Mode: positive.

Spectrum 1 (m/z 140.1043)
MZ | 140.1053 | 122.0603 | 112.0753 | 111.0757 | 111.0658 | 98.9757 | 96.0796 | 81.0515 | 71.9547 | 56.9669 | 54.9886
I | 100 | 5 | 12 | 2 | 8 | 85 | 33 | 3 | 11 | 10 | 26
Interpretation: The ion is C6H15NNaO+. Another ion of the same compound would help confirm this. Eluted at 0.4 min.

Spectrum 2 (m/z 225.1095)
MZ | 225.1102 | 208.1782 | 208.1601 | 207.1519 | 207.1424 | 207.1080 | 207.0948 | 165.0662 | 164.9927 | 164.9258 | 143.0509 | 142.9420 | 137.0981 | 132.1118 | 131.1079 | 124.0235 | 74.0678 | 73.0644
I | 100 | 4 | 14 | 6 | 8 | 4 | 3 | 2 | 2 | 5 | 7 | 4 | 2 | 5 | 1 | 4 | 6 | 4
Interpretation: Low-mass fragments fit 132.1118 C5H14N3O+, 131.1079 C7H15O2+. Eluted at 0.4 min.

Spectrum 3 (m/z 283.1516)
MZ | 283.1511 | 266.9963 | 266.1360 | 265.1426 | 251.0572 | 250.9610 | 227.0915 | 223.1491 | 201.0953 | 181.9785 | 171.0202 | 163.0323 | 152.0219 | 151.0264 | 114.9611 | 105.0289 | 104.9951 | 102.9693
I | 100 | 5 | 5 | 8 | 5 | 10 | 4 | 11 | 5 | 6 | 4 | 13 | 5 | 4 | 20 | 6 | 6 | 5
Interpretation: Best ion formula, uncertain: C15H23O5+. The call may need more than this one scan. Eluted at 0.4 min.

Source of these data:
Sample origin: Mus musculus
Sample metadata: material: lipid standards; strain: C57BL/6; run type: standard
Project: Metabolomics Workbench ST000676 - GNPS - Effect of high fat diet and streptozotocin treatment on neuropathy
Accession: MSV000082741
